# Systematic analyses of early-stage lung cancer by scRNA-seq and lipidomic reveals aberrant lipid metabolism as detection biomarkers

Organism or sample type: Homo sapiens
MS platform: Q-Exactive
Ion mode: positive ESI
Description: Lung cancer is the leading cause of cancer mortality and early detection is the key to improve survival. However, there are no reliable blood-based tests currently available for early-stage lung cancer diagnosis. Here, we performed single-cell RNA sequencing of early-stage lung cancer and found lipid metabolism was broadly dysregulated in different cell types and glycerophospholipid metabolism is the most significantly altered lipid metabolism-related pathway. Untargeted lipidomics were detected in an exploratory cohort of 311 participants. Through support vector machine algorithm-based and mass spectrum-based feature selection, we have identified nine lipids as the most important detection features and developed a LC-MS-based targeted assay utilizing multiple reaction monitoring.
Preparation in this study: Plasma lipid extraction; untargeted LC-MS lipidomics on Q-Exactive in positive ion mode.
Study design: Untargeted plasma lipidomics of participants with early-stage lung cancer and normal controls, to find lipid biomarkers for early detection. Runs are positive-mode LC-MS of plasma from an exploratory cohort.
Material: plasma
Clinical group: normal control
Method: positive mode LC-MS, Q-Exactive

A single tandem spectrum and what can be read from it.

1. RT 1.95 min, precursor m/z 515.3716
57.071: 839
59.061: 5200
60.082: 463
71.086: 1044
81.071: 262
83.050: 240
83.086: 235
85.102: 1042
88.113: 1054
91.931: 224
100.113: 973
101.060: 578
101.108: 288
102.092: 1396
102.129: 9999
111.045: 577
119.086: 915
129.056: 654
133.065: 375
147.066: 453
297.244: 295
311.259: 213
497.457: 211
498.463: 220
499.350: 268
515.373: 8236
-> Composition C30H52NaO5+; not identified further. Another ion of the same compound would help confirm this. Some main peaks are unassigned, so the spectrum may be mixed.
